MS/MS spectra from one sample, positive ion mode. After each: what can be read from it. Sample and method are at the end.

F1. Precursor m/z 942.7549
mass 311.302, height 9 | mass 339.332, height 13 | mass 595.615, height 6 | mass 597.573, height 58 | mass 621.587, height 56, ann C43H75NO+• | mass 623.595, height 100, ann C40H79O4+ | mass 625.616, height 6 | mass 643.557, height 9 | mass 647.604, height 8 | mass 649.660, height 6 | mass 671.610, height 6, ann C48H79O+ | mass 907.847, height 7 | mass 925.272, height 10 | mass 925.914, height 69
ID: Best ion formula, uncertain: C61H100NO6+. Estimated probability 0.66. Retention time: 1578 s.

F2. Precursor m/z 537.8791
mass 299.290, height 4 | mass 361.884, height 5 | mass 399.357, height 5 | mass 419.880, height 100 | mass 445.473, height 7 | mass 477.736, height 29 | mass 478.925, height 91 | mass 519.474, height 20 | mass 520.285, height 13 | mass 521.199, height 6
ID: Reads as inorganic or metal-containing ion. Estimated probability 0.80. Retention time: 1581 s.

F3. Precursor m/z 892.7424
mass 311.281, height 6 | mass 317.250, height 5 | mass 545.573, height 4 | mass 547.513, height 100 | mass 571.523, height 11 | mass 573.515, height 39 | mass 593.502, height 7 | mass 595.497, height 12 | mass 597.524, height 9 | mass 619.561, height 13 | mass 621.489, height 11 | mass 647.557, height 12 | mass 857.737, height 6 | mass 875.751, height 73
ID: Best ion formula, uncertain: C57H98NO6+. A better scan would help confirm this. Retention time: 1583 s.

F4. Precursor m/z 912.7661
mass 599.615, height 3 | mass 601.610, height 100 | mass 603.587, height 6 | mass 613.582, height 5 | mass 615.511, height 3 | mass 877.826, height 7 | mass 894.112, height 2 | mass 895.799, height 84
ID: Best ion formula, uncertain: C57H102NO7+. A better scan would help confirm this. Retention time: 1584 s.

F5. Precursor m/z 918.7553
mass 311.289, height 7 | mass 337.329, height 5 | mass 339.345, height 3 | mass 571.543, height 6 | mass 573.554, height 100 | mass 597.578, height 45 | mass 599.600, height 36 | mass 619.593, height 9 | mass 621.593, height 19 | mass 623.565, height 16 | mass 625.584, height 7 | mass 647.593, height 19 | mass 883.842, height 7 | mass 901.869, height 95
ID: Best ion formula, uncertain: C59H100NO6+. Much of the strong signal is not assigned to this ion. Retention time: 1588 s.

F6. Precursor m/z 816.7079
mass 287.220, height 7 | mass 495.456, height 100, ann C35H59O+ | mass 519.482, height 6 | mass 521.481, height 6 | mass 523.490, height 13, ann C37H63O+ | mass 543.453, height 19 | mass 549.491, height 25, ann C35H65O4+ | mass 571.477, height 10 | mass 575.539, height 14, ann C38H71O3+ | mass 577.564, height 9 | mass 599.532, height 11 | mass 603.580, height 6 | mass 781.728, height 8 | mass 799.712, height 85
ID: Best ion formula, uncertain: C51H94NO6+. Retention time: 1593 s.

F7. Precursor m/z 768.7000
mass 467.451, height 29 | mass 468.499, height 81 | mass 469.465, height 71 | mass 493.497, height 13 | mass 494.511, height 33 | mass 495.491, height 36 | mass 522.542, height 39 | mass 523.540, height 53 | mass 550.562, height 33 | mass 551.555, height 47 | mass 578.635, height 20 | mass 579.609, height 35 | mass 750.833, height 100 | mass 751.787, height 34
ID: Best ion formula, uncertain: C47H92NO6+. The selected precursor is its M+2 isotope peak. Retention time: 1598 s.

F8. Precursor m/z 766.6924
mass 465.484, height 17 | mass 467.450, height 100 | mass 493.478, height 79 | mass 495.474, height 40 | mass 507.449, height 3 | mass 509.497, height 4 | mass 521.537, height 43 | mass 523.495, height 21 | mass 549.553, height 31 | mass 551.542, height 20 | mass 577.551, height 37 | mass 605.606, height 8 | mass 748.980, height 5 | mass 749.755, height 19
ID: Ion formula C47H92NO6+; adduct and structure open. A better scan would help confirm this. Retention time: 1605 s.

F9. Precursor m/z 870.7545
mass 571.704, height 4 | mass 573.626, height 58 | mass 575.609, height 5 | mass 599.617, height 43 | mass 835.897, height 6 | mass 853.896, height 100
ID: Ion formula C55H100NO6+; adduct and structure open. A better scan would help confirm this. Retention time: 1607 s.

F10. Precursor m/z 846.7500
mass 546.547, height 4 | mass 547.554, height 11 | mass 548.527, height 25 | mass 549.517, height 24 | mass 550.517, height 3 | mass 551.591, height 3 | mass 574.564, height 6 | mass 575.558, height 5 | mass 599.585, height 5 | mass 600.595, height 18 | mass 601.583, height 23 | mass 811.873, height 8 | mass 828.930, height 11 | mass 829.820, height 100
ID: Best ion formula, uncertain: C53H98NO6+. The selected precursor is its M+2 isotope peak. Retention time: 1608 s.

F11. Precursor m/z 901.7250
mass 95.086, height 3, ann C7H11+ | mass 109.101, height 2, ann C8H13+ | mass 121.102, height 1 | mass 123.117, height 2, ann C9H15+ | mass 137.133, height 1 | mass 263.238, height 4, ann C18H31O+ | mass 303.231, height 3, ann C18H32NaO2+ | mass 599.506, height 33, ann C39H67O4+ | mass 600.510, height 14 | mass 601.513, height 3 | mass 621.488, height 46 | mass 622.491, height 19 | mass 623.496, height 4 | mass 901.729, height 100, ann C57H98NaO6+ precursor
ID: Best ion formula, uncertain: C57H98NaO6+. Retention time: 1612 s.

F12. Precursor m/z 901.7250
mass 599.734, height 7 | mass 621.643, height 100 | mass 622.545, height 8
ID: Ion formula C57H98NaO6+; adduct and structure open. A better scan would help confirm this. Retention time: 1612 s.

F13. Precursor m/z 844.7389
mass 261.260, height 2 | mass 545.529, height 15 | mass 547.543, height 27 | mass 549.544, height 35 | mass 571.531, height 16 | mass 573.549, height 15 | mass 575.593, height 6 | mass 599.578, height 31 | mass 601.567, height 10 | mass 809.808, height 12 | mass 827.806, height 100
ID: Best ion formula, uncertain: C53H98NO6+. Retention time: 1614 s.

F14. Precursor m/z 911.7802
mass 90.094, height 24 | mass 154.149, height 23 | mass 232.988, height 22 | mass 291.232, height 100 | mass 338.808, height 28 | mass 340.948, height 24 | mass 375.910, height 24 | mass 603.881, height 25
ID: Best ion formula, uncertain: C57H103N2O6+. Another ion of the same compound would help confirm this. Retention time: 1614 s.

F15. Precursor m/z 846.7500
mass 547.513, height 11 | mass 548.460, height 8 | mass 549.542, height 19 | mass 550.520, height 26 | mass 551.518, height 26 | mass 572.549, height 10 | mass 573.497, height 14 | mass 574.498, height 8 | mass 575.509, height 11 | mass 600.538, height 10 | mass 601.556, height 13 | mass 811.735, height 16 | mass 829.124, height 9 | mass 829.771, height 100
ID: Best ion formula, uncertain: C53H98NO6+. The selected precursor is its M+2 isotope peak. Retention time: 1617 s.

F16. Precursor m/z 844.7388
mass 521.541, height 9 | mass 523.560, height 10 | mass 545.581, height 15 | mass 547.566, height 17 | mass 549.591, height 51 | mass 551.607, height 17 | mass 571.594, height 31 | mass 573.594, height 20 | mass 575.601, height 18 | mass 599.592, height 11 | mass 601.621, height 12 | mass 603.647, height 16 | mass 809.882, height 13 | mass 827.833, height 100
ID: Best ion formula, uncertain: C53H98NO6+. Retention time: 1622 s.

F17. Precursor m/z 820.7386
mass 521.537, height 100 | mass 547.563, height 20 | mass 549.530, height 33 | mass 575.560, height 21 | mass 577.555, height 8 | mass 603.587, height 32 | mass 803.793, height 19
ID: Best ion formula, uncertain: C51H98NO6+. Retention time: 1630 s.

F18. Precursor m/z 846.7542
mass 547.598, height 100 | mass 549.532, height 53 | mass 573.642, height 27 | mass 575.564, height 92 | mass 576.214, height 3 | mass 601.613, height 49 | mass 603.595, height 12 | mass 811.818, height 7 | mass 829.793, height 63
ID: Best ion formula, uncertain: C53H100NO6+. Retention time: 1632 s.

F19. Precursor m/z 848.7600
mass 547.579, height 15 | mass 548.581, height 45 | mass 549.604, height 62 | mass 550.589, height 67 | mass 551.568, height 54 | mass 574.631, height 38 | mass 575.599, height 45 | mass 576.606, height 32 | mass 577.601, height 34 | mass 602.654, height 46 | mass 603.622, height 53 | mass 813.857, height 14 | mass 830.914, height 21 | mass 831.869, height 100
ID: Best ion formula, uncertain: C53H100NO6+. The selected precursor is its M+2 isotope peak. Retention time: 1634 s.

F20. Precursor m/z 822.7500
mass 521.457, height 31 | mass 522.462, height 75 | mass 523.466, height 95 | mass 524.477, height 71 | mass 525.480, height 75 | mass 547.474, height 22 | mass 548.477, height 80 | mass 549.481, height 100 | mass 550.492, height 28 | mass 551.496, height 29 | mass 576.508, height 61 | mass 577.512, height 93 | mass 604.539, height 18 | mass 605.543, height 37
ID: Best ion formula, uncertain: C51H100NO6+. A better scan would help confirm this. Retention time: 1634 s.

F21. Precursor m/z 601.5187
mass 93.070, height 20, ann C7H9+ | mass 95.085, height 69, ann C7H11+ | mass 97.101, height 23, ann C7H13+ | mass 107.086, height 18, ann C8H11+ | mass 109.101, height 47, ann C8H13+ | mass 121.101, height 38, ann C9H13+ | mass 123.117, height 27, ann C9H15+ | mass 135.117, height 36, ann C10H15+ | mass 137.133, height 13, ann C10H17+ | mass 149.133, height 21, ann C11H17+ | mass 163.149, height 13, ann C12H19+ | mass 263.238, height 25, ann C18H31O+ | mass 265.253, height 19, ann C18H33O+ | mass 601.519, height 100, ann C39H69O4+ precursor
ID: Best ion formula, uncertain: C39H69O4+. Estimated probability 0.85. Retention time: 1638 s.

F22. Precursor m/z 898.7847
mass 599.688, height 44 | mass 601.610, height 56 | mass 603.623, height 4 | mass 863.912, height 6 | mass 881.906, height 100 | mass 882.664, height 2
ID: Ion formula C57H104NO6+; adduct and structure open. A better scan would help confirm this. Much of the strong signal is not assigned to this ion. Retention time: 1640 s.

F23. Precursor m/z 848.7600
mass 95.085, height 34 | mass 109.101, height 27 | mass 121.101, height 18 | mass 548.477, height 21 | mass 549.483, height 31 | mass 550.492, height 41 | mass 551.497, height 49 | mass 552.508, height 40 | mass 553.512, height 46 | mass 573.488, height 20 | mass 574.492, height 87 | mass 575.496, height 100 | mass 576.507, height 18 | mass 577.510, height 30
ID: Ion formula C53H100NO6+; adduct and structure open. The selected precursor is its M+2 isotope peak. Retention time: 1644 s.

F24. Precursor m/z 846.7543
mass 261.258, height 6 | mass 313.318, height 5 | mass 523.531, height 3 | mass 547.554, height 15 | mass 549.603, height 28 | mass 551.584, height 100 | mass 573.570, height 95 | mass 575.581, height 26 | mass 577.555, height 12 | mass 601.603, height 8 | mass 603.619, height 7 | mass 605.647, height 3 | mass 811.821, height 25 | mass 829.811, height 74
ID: Ion formula C53H100NO6+; adduct and structure open. A better scan would help confirm this. Retention time: 1648 s.

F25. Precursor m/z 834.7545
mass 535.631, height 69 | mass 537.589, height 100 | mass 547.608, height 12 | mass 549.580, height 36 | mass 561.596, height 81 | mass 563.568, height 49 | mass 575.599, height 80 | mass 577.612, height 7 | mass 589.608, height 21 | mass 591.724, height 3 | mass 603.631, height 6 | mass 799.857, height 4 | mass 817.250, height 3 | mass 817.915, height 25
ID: Best ion formula, uncertain: C52H100NO6+. Retention time: 1649 s.

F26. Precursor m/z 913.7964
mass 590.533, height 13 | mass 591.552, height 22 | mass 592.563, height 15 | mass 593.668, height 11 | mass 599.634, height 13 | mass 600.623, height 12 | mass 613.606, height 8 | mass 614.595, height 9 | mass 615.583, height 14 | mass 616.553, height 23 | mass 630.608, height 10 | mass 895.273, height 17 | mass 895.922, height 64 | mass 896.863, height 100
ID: Ion formula C57H105N2O6+; adduct and structure open. Another ion of the same compound would help confirm this. Retention time: 1649 s.

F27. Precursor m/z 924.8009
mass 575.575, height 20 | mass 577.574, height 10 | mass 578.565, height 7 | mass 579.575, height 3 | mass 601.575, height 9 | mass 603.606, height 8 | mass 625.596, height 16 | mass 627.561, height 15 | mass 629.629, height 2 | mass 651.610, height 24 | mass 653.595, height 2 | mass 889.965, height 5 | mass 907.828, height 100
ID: Best ion formula, uncertain: C59H106NO6+. A better scan would help confirm this. Much of the strong signal is not assigned to this ion. Retention time: 1652 s.

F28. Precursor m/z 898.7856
mass 269.269, height 3 | mass 287.258, height 6, ann C17H35O3+ | mass 313.303, height 2 | mass 339.342, height 2 | mass 551.566, height 2 | mass 575.646, height 8 | mass 577.541, height 100 | mass 578.197, height 3 | mass 599.562, height 15, ann C37H75O5+ | mass 601.612, height 2 | mass 603.597, height 2 | mass 625.562, height 22 | mass 863.821, height 3 | mass 881.825, height 61
ID: Best ion formula, uncertain: C57H104NO6+. Estimated probability 0.87. Retention time: 1657 s.

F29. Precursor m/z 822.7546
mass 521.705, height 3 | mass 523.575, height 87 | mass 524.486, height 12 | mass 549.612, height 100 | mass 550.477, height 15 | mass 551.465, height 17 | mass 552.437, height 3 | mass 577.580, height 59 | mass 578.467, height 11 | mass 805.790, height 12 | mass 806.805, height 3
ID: Best ion formula, uncertain: C51H100NO6+. Retention time: 1660 s.

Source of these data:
MS platform: LTQ Velos ETD
Study design: Plasma lipidomics (LC-MS/MS) of people in a rare undiagnosed disease network, their relatives and a reference population without known metabolic disease. The design supports comparing patient and family samples against reference individuals, with blanks and NIST plasma QCs monitoring data quality.
Run type: pooled QC
Method: LC-MS/MS lipidomics positive mode
Dataset: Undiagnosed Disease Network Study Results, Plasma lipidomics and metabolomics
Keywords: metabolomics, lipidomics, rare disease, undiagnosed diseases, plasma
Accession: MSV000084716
